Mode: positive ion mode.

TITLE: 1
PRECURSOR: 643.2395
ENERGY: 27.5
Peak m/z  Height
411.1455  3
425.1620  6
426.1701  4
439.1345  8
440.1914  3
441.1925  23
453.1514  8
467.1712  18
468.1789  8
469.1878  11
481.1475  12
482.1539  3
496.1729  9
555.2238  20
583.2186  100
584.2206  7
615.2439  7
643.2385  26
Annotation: Ion C34H35N4O9+, likely [M+H]+ of C34H34N4O9; structure open.
Assigned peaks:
425.1620 = C25H21N4O3+
426.1701 = C27H24NO4+
439.1345 = C31H19O3+
481.1475 = C24H23N3O8+•
496.1729 = C25H26N3O8+
555.2238 = C31H31N4O6+ loss of C3H4O3
583.2186 = C32H31N4O7+ loss of C2H4O2
615.2439 = C33H35N4O8+ loss of CO
643.2385 = C34H35N4O9+ (precursor)

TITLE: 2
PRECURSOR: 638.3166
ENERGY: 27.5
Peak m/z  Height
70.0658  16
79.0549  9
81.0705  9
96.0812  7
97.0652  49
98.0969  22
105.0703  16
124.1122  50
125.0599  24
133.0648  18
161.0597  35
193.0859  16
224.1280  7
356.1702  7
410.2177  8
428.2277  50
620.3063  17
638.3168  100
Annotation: Tentative composition C32H48NO12+.
Assigned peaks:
70.0658 = C4H8N+
79.0549 = C6H7+
81.0705 = C6H9+
96.0812 = C6H10N+
97.0652 = C6H9O+
98.0969 = C6H12N+
105.0703 = C8H9+
124.1122 = C8H14N+
125.0599 = C7H9O2+
133.0648 = C9H9O+
161.0597 = C10H9O2+
193.0859 = C11H13O3+
224.1280 = C12H18NO3+
356.1702 = C17H26NO7+
410.2177 = C21H32NO7+
428.2277 = C21H34NO8+
620.3063 = C32H46NO11+ loss of H2O
638.3168 = C32H48NO12+ (precursor)

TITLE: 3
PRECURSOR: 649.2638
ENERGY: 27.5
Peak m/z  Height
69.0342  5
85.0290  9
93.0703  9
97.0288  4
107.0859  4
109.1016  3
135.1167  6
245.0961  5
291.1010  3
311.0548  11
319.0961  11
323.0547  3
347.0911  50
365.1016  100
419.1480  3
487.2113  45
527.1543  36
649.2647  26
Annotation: Tentative composition C36H41O11+.
Assigned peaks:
69.0342 = C4H5O+
85.0290 = C4H5O2+
93.0703 = C7H9+
107.0859 = C8H11+
135.1167 = C10H15+
245.0961 = C18H13O+
311.0548 = C17H11O6+
319.0961 = C20H15O4+
347.0911 = C21H15O5+
365.1016 = C21H17O6+
487.2113 = C30H31O6+
527.1543 = C27H27O11+
649.2647 = C36H41O11+ (precursor)

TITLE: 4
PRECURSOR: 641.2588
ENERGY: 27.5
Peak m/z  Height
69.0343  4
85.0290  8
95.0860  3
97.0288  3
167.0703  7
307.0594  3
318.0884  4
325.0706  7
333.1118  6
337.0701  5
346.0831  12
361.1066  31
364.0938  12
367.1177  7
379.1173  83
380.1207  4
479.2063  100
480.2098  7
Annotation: Tentative composition C34H41O12+.
Assigned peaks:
85.0290 = C4H5O2+
167.0703 = C9H11O3+
325.0706 = C18H13O6+
333.1118 = C21H17O4+
337.0701 = C19H13O6+
346.0831 = C21H14O5+•
361.1066 = C22H17O5+
364.0938 = C21H16O6+•
367.1177 = C21H19O6+
379.1173 = C22H19O6+
479.2063 = C28H31O7+

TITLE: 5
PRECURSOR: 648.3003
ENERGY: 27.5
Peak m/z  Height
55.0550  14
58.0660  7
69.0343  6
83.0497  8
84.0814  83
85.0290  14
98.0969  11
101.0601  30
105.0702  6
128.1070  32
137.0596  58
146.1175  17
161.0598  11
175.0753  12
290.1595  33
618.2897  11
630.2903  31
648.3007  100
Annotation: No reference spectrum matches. Tentative formulas, best first: C33H46NO12+ (score 0.69, explains 89%). Under C33H46NO12+: fragments: 630.2903 C33H44NO11+, 618.2897 C32H44NO11+, 290.1595 C13H24NO6+, 175.0753 C11H11O2+, 161.0598 C10H9O2+, 146.1175 C7H16NO2+, 137.0596 C8H9O2+, 128.1070 C7H14NO+, 105.0702 C8H9+, 101.0601 C5H9O2+, 98.0969 C6H12N+, 85.0290 C4H5O2+, 84.0814 C5H10N+, 83.0497 C5H7O+, 69.0343 C4H5O+, 58.0660 C3H8N+, 55.0550 C4H7+. Mass differences fit H2O to 630.2903, CH2O to 618.2897.

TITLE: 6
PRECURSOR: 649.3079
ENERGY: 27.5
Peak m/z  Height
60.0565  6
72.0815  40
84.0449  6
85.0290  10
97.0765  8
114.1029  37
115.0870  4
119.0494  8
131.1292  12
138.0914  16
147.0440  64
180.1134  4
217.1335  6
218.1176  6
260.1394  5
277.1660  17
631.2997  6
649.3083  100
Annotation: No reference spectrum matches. Formula: undetermined. Small ions: 138.0914 C8H12NO+, 131.1292 C5H15N4+, 115.0870 C5H11N2O+, 114.1029 C5H12N3+, 97.0765 C5H9N2+, 85.0290 C4H5O2+, 84.0449 C4H6NO+.

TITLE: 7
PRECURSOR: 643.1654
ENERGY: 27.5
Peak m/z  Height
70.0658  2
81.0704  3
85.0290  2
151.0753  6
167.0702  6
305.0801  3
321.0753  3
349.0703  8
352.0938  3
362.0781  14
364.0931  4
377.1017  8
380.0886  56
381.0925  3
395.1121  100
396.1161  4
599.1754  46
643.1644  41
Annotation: Tentative composition C31H31O15+.
Assigned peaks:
151.0753 = C9H11O2+
167.0702 = C9H11O3+
349.0703 = C20H13O6+
362.0781 = C21H14O6+•
377.1017 = C22H17O6+
380.0886 = C21H16O7+•
395.1121 = C22H19O7+
599.1754 = C30H31O13+ loss of CO2
643.1644 = C31H31O15+ (precursor)

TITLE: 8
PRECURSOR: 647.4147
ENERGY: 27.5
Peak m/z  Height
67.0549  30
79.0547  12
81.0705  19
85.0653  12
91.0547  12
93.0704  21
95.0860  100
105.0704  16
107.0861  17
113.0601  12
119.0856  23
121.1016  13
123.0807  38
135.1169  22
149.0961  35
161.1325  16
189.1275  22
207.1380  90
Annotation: Tentative composition C37H59O9+.
Assigned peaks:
67.0549 = C5H7+
79.0547 = C6H7+
81.0705 = C6H9+
85.0653 = C5H9O+
91.0547 = C7H7+
93.0704 = C7H9+
95.0860 = C7H11+
105.0704 = C8H9+
107.0861 = C8H11+
113.0601 = C6H9O2+
119.0856 = C9H11+
121.1016 = C9H13+
123.0807 = C8H11O+
135.1169 = C10H15+
149.0961 = C10H13O+
161.1325 = C12H17+
189.1275 = C13H17O+
207.1380 = C13H19O2+

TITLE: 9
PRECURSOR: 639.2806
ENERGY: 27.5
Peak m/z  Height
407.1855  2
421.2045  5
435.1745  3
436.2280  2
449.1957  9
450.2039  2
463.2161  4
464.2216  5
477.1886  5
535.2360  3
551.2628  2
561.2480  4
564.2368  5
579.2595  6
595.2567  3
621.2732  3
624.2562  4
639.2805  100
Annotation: Ion C36H39N4O7+, likely [M+H]+ of C36H38N4O7; structure open.
Assigned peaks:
421.2045 = C29H27NO2+•
435.1745 = C33H23O+
436.2280 = C30H30NO2+
449.1957 = C27H29O6+
463.2161 = C34H27N2+
464.2216 = C31H30NO3+
477.1886 = C26H27N3O6+•
579.2595 = C34H35N4O5+ loss of C2H4O2
595.2567 = C34H35N4O6+ loss of C2H4O
621.2732 = C36H37N4O6+ loss of H2O
624.2562 = C35H36N4O7+•
639.2805 = C36H39N4O7+ (precursor)

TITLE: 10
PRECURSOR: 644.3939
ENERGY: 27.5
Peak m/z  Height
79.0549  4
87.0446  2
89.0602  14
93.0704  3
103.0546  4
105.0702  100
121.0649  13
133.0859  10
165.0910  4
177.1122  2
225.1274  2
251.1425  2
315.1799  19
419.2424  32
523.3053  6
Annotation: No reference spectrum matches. Formula: undetermined. Small ions: 133.0859 C6H13O3+, 121.0649 C8H9O+, 105.0702 C8H9+, 89.0602 C4H9O2+.

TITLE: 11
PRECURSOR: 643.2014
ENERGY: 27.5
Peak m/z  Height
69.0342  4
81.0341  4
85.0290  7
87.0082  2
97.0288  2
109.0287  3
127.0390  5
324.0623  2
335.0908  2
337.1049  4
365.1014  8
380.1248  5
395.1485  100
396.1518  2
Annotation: Ion C32H35O14+, likely [M+H]+ of C32H34O14; structure open.
Assigned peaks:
69.0342 = C4H5O+
81.0341 = C5H5O+
85.0290 = C4H5O2+
127.0390 = C6H7O3+
365.1014 = C21H17O6+
395.1485 = C23H23O6+

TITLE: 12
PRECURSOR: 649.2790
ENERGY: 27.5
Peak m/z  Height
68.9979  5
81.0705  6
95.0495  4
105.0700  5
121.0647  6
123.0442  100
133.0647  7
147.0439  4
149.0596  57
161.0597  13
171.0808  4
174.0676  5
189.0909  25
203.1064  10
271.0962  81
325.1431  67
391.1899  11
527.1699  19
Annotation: Possibly a dimer of the ion at 325.1431. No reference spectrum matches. Tentative formulas, best first: C40H41O8+ (score 0.54, explains 97%). If right, neutral C40H40O8, [M+H]+. Under C40H41O8+: fragment formulas: 527.1699 C31H27O8+, 391.1899 C25H27O4+, 325.1431 C20H21O4+, 271.0962 C16H15O4+, 203.1064 C13H15O2+, 189.0909 C12H13O2+, 171.0808 C12H11O+, 161.0597 C10H9O2+, 149.0596 C9H9O2+, 147.0439 C9H7O2+, 133.0647 C9H9O+, 123.0442 C7H7O2+, 121.0647 C8H9O+, 105.0700 C8H9+, 95.0495 C6H7O+, 81.0705 C6H9+, 68.9979 C3HO2+.

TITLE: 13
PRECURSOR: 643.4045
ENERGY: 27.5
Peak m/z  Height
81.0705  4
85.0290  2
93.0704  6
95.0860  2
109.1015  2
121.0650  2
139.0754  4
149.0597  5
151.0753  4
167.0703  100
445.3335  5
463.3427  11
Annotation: Ion C34H59O11+, likely [M+H]+ of C34H58O11; structure open.
Assigned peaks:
93.0704 = C7H9+
139.0754 = C8H11O2+
149.0597 = C9H9O2+
167.0703 = C9H11O3+
463.3427 = C28H47O5+

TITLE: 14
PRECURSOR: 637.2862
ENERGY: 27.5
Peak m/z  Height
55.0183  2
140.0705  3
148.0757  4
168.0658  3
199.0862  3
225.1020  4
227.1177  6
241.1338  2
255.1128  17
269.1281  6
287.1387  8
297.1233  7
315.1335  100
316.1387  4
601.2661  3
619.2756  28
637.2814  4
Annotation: Tentative composition C33H41N4O9+.
Assigned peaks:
225.1020 = C14H13N2O+
227.1177 = C14H15N2O+
255.1128 = C15H15N2O2+
269.1281 = C16H17N2O2+
287.1387 = C16H19N2O3+
297.1233 = C17H17N2O3+
315.1335 = C17H19N2O4+
619.2756 = C33H39N4O8+ loss of H2O
637.2814 = C33H41N4O9+ (precursor)

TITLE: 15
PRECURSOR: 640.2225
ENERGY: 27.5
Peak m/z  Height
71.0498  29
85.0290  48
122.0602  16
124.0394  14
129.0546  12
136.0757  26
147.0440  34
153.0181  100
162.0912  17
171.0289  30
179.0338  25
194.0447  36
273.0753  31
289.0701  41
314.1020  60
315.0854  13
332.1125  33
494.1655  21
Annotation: Tentative composition C29H38NO15+. Likely class: Flavonoids.
Assigned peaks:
71.0498 = C4H7O+
85.0290 = C4H5O2+
129.0546 = C6H9O3+
147.0440 = C9H7O2+
153.0181 = C7H5O4+
162.0912 = C10H12NO+
171.0289 = C7H7O5+
179.0338 = C9H7O4+
194.0447 = C9H8NO4+
273.0753 = C15H13O5+
289.0701 = C15H13O6+
314.1020 = C17H16NO5+
315.0854 = C17H15O6+
332.1125 = C17H18NO6+
494.1655 = C23H28NO11+

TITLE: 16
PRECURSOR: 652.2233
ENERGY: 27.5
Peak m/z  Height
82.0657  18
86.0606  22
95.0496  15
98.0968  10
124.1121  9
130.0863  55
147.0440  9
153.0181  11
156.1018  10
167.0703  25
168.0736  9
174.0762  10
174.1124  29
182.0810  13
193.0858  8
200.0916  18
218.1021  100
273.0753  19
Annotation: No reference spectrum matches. Tentative formulas, best first: C30H38NO15+ (score 0.84, explains 93%). Under C30H38NO15+: main product ions: 273.0753 C15H13O5+, 218.1021 C9H16NO5+, 200.0916 C9H14NO4+, 193.0858 C11H13O3+, 182.0810 C9H12NO3+, 174.1124 C8H16NO3+, 174.0762 C7H12NO4+, 167.0703 C9H11O3+, 156.1018 C8H14NO2+, 153.0181 C7H5O4+, 147.0440 C9H7O2+, 95.0496 C6H7O+.

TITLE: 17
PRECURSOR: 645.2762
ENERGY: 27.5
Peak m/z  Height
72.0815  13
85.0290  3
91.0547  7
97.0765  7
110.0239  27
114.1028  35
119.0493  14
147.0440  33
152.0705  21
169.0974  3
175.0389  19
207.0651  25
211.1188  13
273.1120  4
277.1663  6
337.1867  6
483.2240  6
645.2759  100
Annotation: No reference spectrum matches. Formula: undetermined. Mass differences fit C6H10O5 to 483.2240. Small ions: 169.0974 C8H13N2O2+, 152.0705 C8H10NO2+, 114.1028 C5H12N3+, 110.0239 C5H4NO2+, 97.0765 C5H9N2+, 91.0547 C7H7+, 85.0290 C4H5O2+. Possible markers: 91.0547 (benzyl or tropylium).

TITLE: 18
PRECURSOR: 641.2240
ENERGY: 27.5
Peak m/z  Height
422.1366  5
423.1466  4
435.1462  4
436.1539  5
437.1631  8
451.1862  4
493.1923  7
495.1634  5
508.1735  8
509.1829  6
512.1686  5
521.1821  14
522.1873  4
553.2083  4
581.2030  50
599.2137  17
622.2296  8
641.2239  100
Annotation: Ion C34H33N4O9+, likely [M+H]+ of C34H32N4O9; structure open.
Assigned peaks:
423.1466 = C25H19N4O3+
435.1462 = C26H19N4O3+
436.1539 = C28H22NO4+
437.1631 = C28H23NO4+•
451.1862 = C25H27N2O6+
509.1829 = C29H25N4O5+
512.1686 = C25H26N3O9+
553.2083 = C31H29N4O6+ loss of C3H4O3
581.2030 = C32H29N4O7+ loss of C2H4O2
599.2137 = C32H31N4O8+ loss of C2H2O
641.2239 = C34H33N4O9+ (precursor)

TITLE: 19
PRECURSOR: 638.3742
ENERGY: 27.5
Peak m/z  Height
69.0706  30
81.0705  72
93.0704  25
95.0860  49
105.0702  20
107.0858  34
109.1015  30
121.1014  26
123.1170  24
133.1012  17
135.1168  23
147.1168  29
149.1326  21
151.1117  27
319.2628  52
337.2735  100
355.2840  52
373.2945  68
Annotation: Ion C30H56NO13+, likely [M+NH4]+ of C30H52O13; structure open.
Assigned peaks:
69.0706 = C5H9+
81.0705 = C6H9+
93.0704 = C7H9+
95.0860 = C7H11+
105.0702 = C8H9+
107.0858 = C8H11+
109.1015 = C8H13+
121.1014 = C9H13+
123.1170 = C9H15+
133.1012 = C10H13+
135.1168 = C10H15+
147.1168 = C11H15+
149.1326 = C11H17+
151.1117 = C10H15O+
319.2628 = C21H35O2+
337.2735 = C21H37O3+
355.2840 = C21H39O4+
373.2945 = C21H41O5+

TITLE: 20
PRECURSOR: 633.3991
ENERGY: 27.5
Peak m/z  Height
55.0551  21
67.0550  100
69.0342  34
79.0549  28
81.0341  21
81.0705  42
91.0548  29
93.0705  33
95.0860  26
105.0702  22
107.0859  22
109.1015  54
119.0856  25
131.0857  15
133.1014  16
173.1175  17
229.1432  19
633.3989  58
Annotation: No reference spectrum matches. Formula: undetermined. Small ions: 173.1175 C9H17O3+, 133.1014 C10H13+, 131.0857 C10H11+, 119.0856 C9H11+, 109.1015 C8H13+, 107.0859 C8H11+, 105.0702 C8H9+, 95.0860 C7H11+, 93.0705 C7H9+, 91.0548 C7H7+, 81.0705 C6H9+, 81.0341 C5H5O+, 79.0549 C6H7+. Possible markers: 91.0548 (benzyl or tropylium).

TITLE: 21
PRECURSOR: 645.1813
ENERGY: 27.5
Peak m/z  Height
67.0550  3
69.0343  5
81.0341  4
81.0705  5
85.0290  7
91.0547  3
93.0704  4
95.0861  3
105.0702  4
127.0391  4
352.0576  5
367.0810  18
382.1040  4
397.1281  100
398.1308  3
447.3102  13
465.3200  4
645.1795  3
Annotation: Tentative composition C31H33O15+.
Assigned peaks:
69.0343 = C4H5O+
81.0341 = C5H5O+
81.0705 = C6H9+
85.0290 = C4H5O2+
93.0704 = C7H9+
127.0391 = C6H7O3+
367.0810 = C20H15O7+
397.1281 = C22H21O7+
645.1795 = C31H33O15+ (precursor)

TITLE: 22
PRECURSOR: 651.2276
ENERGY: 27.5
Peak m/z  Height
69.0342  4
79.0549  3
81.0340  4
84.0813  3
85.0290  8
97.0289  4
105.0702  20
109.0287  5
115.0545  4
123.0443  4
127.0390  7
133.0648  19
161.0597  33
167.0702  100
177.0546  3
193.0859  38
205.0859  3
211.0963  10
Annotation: Tentative composition C31H39O15+.
Assigned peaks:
85.0290 = C4H5O2+
97.0289 = C5H5O2+
105.0702 = C8H9+
109.0287 = C6H5O2+
127.0390 = C6H7O3+
133.0648 = C9H9O+
161.0597 = C10H9O2+
167.0702 = C9H11O3+
193.0859 = C11H13O3+
211.0963 = C11H15O4+

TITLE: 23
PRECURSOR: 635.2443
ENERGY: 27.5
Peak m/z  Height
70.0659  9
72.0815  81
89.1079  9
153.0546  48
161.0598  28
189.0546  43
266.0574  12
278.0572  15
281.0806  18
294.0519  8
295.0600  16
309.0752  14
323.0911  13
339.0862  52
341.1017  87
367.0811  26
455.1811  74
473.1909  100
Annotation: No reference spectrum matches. Formula: undetermined. Mass differences fit C6H10O5 to 473.1909, C6H12O6 to 455.1811. Small ions: 153.0546 C8H9O3+, 89.1079 C4H13N2+.

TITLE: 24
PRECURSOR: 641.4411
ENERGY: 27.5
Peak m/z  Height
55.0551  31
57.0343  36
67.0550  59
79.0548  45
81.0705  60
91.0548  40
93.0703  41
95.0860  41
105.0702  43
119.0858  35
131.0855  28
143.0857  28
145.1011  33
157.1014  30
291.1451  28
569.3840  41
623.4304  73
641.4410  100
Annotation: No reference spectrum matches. Formula: undetermined. Mass differences fit H2O to 623.4304. Small ions: 157.1014 C12H13+, 145.1011 C11H13+, 143.0857 C11H11+, 131.0855 C10H11+, 119.0858 C9H11+, 105.0702 C8H9+, 95.0860 C7H11+, 93.0703 C7H9+, 91.0548 C7H7+, 81.0705 C6H9+, 79.0548 C6H7+. Possible markers: 91.0548 (benzyl or tropylium).

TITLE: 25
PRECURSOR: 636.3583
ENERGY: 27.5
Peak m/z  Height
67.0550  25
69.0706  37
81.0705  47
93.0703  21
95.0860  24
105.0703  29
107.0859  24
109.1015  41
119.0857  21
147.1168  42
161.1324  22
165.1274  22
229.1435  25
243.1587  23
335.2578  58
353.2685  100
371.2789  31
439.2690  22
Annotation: Ion C30H54NO13+, likely [M+NH4]+ of C30H50O13; structure open.
Assigned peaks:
67.0550 = C5H7+
69.0706 = C5H9+
81.0705 = C6H9+
93.0703 = C7H9+
95.0860 = C7H11+
105.0703 = C8H9+
107.0859 = C8H11+
109.1015 = C8H13+
119.0857 = C9H11+
147.1168 = C11H15+
161.1324 = C12H17+
165.1274 = C11H17O+
229.1435 = C12H21O4+
243.1587 = C13H23O4+
335.2578 = C21H35O3+
353.2685 = C21H37O4+
371.2789 = C21H39O5+
439.2690 = C24H39O7+

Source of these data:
Study organism: Ormosia hosiei
Mass spectrometer: Q Exactive
Project: Reference metabolome of Ormosia hosiei, several tissues, redundant spectra removed
